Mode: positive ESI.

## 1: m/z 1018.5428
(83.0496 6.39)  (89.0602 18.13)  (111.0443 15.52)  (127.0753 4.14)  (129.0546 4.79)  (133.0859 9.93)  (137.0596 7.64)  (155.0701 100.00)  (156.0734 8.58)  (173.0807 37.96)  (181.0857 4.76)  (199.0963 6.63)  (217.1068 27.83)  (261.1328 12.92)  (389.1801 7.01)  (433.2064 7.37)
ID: Best ion formula, uncertain: C46H84NO23+. Estimated probability 0.58. Observed at 300 s.
Fragment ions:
  83.0496 C5H7O+
  89.0602 C4H9O2+
  111.0443 C6H7O2+
  127.0753 C7H11O2+
  129.0546 C6H9O3+
  137.0596 C8H9O2+
  173.0807 C8H13O4+
  181.0857 C10H13O3+
  199.0963 C10H15O4+
  217.1068 C10H17O5+
  261.1328 C12H21O6+
  389.1801 C18H29O9+
  433.2064 C20H33O10+

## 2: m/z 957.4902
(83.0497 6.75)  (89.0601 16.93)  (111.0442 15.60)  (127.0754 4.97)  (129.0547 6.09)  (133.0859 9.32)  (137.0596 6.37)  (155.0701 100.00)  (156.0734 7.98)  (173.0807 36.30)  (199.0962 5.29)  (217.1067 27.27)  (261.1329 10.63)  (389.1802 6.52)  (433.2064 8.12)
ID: Best ion formula, uncertain: C44H77O22+. Another ion of the same compound would help confirm this. Estimated probability 0.82. Observed at 301 s.
Fragment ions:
  83.0497 C5H7O+
  89.0601 C4H9O2+
  111.0442 C6H7O2+
  127.0754 C7H11O2+
  129.0547 C6H9O3+
  137.0596 C8H9O2+
  173.0807 C8H13O4+
  199.0962 C10H15O4+
  217.1067 C10H17O5+
  261.1329 C12H21O6+
  389.1802 C18H29O9+
  433.2064 C20H33O10+

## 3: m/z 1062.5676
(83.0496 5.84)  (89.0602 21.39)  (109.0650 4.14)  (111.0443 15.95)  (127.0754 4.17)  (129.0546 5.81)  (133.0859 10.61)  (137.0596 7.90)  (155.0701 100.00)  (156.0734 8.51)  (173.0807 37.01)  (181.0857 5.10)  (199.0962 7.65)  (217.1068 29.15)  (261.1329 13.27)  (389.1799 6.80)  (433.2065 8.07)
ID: Small ions: 89.0602 C4H9O2+, 83.0496 C5H7O+. Observed at 301 s.

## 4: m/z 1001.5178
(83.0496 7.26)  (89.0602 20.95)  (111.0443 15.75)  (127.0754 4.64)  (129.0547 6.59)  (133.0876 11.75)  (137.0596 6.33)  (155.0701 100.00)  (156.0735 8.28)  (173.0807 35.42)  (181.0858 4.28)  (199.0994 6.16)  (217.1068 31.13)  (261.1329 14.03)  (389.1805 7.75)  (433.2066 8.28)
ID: Small ions: 89.0602 C4H9O2+, 83.0496 C5H7O+. Observed at 302 s.

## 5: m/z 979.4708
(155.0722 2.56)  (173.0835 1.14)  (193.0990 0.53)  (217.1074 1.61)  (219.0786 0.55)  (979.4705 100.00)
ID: Best ion formula, uncertain: C44H76NaO22+. Another ion of the same compound would help confirm this. Observed at 302 s.

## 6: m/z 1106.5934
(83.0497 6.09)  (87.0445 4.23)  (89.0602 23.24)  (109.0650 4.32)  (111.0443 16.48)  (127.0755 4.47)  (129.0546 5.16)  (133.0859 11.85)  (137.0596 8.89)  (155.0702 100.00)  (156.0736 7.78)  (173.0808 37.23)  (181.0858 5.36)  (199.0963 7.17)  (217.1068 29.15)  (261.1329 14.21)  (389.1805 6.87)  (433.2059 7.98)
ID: Likely formula C50H88O25 ([M+NH4]+, ion C50H92NO25+). Estimated probability 0.77. Observed at 302 s.
Fragment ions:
  83.0497 C5H7O+
  87.0445 C4H7O2+
  89.0602 C4H9O2+
  109.0650 C7H9O+
  111.0443 C6H7O2+
  127.0755 C7H11O2+
  129.0546 C6H9O3+
  137.0596 C8H9O2+
  173.0808 C8H13O4+
  181.0858 C10H13O3+
  199.0963 C10H15O4+
  217.1068 C10H17O5+
  261.1329 C12H21O6+
  389.1805 C18H29O9+
  433.2059 C20H33O10+

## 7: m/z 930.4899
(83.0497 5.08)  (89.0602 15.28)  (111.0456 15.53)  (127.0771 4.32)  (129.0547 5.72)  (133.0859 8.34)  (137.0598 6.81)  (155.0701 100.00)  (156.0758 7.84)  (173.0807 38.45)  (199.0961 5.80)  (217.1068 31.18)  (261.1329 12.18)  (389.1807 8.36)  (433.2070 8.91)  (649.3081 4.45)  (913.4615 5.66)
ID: Best ion formula, uncertain: C42H76NO21+. Estimated probability 0.58. Observed at 304 s.
Fragment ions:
  83.0497 C5H7O+
  89.0602 C4H9O2+
  129.0547 C6H9O3+
  137.0598 C8H9O2+
  173.0807 C8H13O4+
  199.0961 C10H15O4+
  217.1068 C10H17O5+
  261.1329 C12H21O6+
  389.1807 C18H29O9+
  433.2070 C20H33O10+
  649.3081 C30H49O15+
  913.4615 C42H73O21+ loss of NH3

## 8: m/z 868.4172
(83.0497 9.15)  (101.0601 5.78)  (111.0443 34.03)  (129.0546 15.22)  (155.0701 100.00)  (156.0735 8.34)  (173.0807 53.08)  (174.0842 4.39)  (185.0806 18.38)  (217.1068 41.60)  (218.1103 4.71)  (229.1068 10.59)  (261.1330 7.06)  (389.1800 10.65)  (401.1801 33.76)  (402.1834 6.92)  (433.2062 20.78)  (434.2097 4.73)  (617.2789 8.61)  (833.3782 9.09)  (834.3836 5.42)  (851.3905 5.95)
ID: Best ion formula, uncertain: C39H66NO20+. Estimated probability 0.85. Observed at 304 s.
Fragment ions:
  83.0497 C5H7O+
  101.0601 C5H9O2+
  111.0443 C6H7O2+
  129.0546 C6H9O3+
  173.0807 C8H13O4+
  185.0806 C9H13O4+
  217.1068 C10H17O5+
  229.1068 C11H17O5+
  261.1330 C12H21O6+
  389.1800 C18H29O9+
  401.1801 C19H29O9+
  433.2062 C20H33O10+
  617.2789 C29H45O14+
  833.3782 C39H61O19+ loss of H2O + NH3
  851.3905 C39H63O20+ loss of NH3

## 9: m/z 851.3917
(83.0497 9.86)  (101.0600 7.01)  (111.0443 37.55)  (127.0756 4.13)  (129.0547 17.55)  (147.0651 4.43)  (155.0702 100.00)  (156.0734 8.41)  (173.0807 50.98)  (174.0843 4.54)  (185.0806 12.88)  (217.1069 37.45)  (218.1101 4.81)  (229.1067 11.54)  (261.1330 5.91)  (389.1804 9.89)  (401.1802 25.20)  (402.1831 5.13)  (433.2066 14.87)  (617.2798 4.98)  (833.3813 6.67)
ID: Best ion formula, uncertain: C39H63O20+. Estimated probability 0.69. Observed at 304 s.
Fragment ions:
  83.0497 C5H7O+
  101.0600 C5H9O2+
  111.0443 C6H7O2+
  127.0756 C7H11O2+
  129.0547 C6H9O3+
  147.0651 C6H11O4+
  173.0807 C8H13O4+
  185.0806 C9H13O4+
  217.1069 C10H17O5+
  229.1067 C11H17O5+
  261.1330 C12H21O6+
  389.1804 C18H29O9+
  401.1802 C19H29O9+
  433.2066 C20H33O10+
  617.2798 C29H45O14+
  833.3813 C39H61O19+ loss of H2O

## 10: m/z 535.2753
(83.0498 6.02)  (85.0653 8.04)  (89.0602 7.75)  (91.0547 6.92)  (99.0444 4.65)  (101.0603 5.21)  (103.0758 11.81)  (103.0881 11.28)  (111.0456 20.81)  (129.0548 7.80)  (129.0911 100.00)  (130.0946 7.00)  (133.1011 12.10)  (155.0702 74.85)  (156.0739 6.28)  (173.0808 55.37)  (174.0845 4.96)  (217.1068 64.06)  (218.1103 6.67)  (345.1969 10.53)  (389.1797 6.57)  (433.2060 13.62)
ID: Small ions: 103.0758 C5H11O2+, 101.0603 C5H9O2+, 91.0547 C7H7+, 89.0602 C4H9O2+, 85.0653 C5H9O+, 83.0498 C5H7O+. Observed at 305 s.

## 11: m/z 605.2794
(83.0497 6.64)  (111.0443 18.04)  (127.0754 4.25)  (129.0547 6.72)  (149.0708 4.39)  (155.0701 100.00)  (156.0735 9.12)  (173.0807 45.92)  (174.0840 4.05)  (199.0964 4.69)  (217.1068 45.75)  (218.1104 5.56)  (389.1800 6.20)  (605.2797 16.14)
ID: Likely formula C28H44O14 ([M+H]+, ion C28H45O14+). Estimated probability 0.71. Observed at 305 s.
Fragment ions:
  83.0497 C5H7O+
  111.0443 C6H7O2+
  127.0754 C7H11O2+
  129.0547 C6H9O3+
  173.0807 C8H13O4+
  199.0964 C10H15O4+
  217.1068 C10H17O5+
  389.1800 C18H29O9+
  605.2797 C28H45O14+ precursor

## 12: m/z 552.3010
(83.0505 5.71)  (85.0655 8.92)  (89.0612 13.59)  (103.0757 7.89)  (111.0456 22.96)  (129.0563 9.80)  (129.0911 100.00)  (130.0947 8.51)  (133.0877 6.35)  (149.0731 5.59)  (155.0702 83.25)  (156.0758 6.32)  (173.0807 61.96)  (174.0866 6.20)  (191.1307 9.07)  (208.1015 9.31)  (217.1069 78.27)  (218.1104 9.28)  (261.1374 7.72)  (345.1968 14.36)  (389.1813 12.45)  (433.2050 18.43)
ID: Best ion formula, uncertain: C25H46NO12+. Estimated probability 0.66. Observed at 306 s.
Fragment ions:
  85.0655 C5H9O+
  103.0757 C5H11O2+
  129.0911 C7H13O2+
  173.0807 C8H13O4+
  217.1069 C10H17O5+
  389.1813 C18H29O9+

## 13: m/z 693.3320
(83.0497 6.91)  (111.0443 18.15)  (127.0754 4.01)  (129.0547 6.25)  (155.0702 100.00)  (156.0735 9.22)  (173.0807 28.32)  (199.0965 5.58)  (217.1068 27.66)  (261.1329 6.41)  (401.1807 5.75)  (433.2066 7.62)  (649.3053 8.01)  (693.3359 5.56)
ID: Likely formula C32H52O16 ([M+H]+, ion C32H53O16+). Estimated probability 0.77. Observed at 309 s.
Fragment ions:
  83.0497 C5H7O+
  111.0443 C6H7O2+
  127.0754 C7H11O2+
  129.0547 C6H9O3+
  173.0807 C8H13O4+
  199.0965 C10H15O4+
  217.1068 C10H17O5+
  261.1329 C12H21O6+
  401.1807 C19H29O9+
  433.2066 C20H33O10+
  649.3053 C30H49O15+ loss of C2H4O
  693.3359 C32H53O16+ precursor

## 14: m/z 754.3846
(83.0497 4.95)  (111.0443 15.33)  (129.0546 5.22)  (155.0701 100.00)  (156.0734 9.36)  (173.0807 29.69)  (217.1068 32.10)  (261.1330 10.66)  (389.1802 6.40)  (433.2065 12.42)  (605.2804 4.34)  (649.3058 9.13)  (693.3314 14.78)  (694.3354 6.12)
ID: Likely formula C34H56O17 ([M+NH4]+, ion C34H60NO17+). Estimated probability 0.84. Observed at 310 s.
Fragment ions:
  83.0497 C5H7O+
  111.0443 C6H7O2+
  129.0546 C6H9O3+
  173.0807 C8H13O4+
  217.1068 C10H17O5+
  261.1330 C12H21O6+
  389.1802 C18H29O9+
  433.2065 C20H33O10+
  605.2804 C28H45O14+
  649.3058 C30H49O15+
  693.3314 C32H53O16+ loss of C2H7NO

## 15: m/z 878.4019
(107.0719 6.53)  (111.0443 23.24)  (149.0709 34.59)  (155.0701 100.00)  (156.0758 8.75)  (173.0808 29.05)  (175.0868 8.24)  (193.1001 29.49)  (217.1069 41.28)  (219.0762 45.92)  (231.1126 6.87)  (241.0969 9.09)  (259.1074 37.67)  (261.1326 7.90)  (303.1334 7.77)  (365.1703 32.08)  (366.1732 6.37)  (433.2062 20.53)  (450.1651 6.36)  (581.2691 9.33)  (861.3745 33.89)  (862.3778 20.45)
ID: Best ion formula, uncertain: C41H60N5O16+. Estimated probability 0.58. Observed at 310 s.
Fragment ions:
  111.0443 C6H7O2+
  149.0709 C8H9N2O+
  173.0808 C8H13O4+
  217.1069 C10H17O5+
  219.0762 C11H11N2O3+
  231.1126 C13H15N2O2+
  241.0969 C14H13N2O2+
  259.1074 C14H15N2O3+
  861.3745 C41H57N4O16+ loss of NH3
  862.3778 C40H56N5O16+ loss of CH4

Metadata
Source: Homo sapiens
Mass spectrometer: Q Exactive
Study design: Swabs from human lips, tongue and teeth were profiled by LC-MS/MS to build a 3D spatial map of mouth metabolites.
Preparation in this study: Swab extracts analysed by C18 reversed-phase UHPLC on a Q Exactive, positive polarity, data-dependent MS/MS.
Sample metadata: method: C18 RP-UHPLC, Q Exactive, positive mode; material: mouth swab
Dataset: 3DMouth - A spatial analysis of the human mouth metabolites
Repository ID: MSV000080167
